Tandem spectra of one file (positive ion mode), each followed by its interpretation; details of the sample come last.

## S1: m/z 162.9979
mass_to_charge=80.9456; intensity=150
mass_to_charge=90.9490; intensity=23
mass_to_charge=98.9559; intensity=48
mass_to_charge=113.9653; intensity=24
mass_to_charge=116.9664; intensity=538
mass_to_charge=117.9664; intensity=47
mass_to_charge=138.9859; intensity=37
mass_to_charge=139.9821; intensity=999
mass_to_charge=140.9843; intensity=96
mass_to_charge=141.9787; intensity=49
Reads as inorganic or metal-containing ion. Estimated probability 0.80. Retention time: 51 s.

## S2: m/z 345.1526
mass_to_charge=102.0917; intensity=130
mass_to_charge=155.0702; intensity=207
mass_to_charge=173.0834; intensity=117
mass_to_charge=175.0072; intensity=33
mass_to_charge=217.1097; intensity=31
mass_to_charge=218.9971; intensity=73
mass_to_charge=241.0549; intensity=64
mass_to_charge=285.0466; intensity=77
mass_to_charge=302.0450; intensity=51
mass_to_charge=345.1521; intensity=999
Ion formula probably C14H26NaO8+. Another ion of the same compound would help confirm this. Retention time: 52 s.

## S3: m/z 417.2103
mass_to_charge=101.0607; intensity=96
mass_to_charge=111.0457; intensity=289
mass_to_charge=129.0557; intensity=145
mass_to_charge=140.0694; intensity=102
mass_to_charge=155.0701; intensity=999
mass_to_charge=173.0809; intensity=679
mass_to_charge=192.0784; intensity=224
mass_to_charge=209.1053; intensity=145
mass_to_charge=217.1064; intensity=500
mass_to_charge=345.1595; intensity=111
Likely formula C20H32O9 ([M+H]+, ion C20H33O9+). Estimated probability 0.70. Retention time: 52 s.
Chance of each structure for C20H32O9 [M+H]+: O=C1CCCCC(=O)OCCOCCOC(=O)CCCCC(=O)OCCCCO1 (in silico) (0.12); CC1CCOC(=O)CCCCC(=O)OCCOCCOC(=O)CCCCC(=O)O1 (in silico) (0.03); none of these (0.85)
Peak formulas, by exact mass: 101.0607 = C5H9O2+; 111.0457 = C6H7O2+; 129.0557 = C6H9O3+; 209.1053 = C8H17O6+; 217.1064 = C10H17O5+; 345.1595 = C16H25O8+ (loss of C4H8O)

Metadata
Source: Homo sapiens
MS platform: Q Exactive
Study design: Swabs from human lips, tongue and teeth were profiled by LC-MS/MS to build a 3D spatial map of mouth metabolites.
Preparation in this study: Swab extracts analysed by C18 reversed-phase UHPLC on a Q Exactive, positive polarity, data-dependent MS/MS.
Material: mouth swab
Method: C18 RP-UHPLC, Q Exactive, positive mode
Title: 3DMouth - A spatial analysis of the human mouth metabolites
